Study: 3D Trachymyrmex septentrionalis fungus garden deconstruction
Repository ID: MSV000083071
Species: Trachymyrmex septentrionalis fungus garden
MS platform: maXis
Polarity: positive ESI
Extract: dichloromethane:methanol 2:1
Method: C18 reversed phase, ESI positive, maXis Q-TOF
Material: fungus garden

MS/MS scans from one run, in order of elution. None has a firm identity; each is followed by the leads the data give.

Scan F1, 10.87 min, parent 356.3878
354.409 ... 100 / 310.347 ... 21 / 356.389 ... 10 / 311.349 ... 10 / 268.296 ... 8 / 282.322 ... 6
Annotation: Ion formula probably C23H50NO+. May be an in-source fragment. Some main peaks are unassigned, so the spectrum may be mixed.

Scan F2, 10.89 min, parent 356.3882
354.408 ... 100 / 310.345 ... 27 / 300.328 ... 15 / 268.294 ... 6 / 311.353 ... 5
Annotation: Ion formula probably C23H50NO+. May be an in-source fragment. Some main peaks are unassigned, so the spectrum may be mixed.

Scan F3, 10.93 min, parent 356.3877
300.326 ... 100 "C19H42NO+ (C4H8 lost)" / 354.409 ... 29 / 301.329 ... 20 / 282.315 ... 12 "C19H40N+ (C4H10O lost)" / 310.349 ... 7 "C21H44N+ (C2H6O lost)"
Annotation: Ion formula probably C23H50NO+. May be an in-source fragment.

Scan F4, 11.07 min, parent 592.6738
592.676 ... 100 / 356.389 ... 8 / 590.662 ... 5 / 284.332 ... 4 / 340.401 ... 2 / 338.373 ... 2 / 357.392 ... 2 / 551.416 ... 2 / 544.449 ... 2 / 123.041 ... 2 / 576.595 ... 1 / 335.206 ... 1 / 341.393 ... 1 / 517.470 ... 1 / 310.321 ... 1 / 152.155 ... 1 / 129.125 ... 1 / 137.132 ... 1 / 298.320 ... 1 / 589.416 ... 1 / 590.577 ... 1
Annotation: Ion formula probably C41H86N+. This scan alone may not settle the call.

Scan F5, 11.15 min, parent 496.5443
300.327 ... 100 "C19H42NO+ (C14H28 lost)" / 301.329 ... 29 / 282.311 ... 12 / 494.562 ... 12 / 494.525 ... 11 / 300.280 ... 5 / 282.278 ... 5 / 367.411 ... 4 / 132.138 ... 4 "C7H18NO+" / 255.089 ... 4
Annotation: Composition C33H70NO+; not identified further. This scan alone may not settle the call.

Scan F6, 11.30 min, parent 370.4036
282.316 ... 100 "C19H40N+ (C5H12O lost)" / 300.326 ... 55 "C19H42NO+ (C5H10 lost)" / 283.319 ... 18 / 284.329 ... 11 / 368.425 ... 11 / 301.331 ... 10 / 268.298 ... 7 / 212.239 ... 6 "C14H30N+ (C10H22O lost)" / 326.377 ... 6 / 198.223 ... 5 "C13H28N+ (C11H24O lost)" / 254.286 ... 4 "C17H36N+ (C7H16O lost)" / 128.144 ... 4 "C8H18N+"
Annotation: Ion formula probably C24H52NO+. This scan alone may not settle the call.

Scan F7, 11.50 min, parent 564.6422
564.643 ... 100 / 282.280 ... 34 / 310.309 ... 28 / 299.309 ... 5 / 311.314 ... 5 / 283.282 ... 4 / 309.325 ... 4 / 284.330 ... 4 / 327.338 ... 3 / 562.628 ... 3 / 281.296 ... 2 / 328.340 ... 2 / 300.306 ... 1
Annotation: Ion formula probably C39H82N+. This scan alone may not settle the call.

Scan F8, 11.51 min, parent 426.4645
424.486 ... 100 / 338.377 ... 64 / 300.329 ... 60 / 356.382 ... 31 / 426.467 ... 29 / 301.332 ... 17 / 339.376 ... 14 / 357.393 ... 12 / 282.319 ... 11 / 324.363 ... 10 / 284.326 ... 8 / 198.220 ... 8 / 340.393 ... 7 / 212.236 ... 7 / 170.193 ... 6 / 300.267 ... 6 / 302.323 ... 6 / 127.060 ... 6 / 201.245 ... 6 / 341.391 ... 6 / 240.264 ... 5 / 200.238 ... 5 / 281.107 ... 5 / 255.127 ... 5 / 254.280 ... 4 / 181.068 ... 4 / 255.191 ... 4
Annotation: Ion formula probably C28H60NO+. This scan alone may not settle the call. Some main peaks are unassigned, so the spectrum may be mixed.
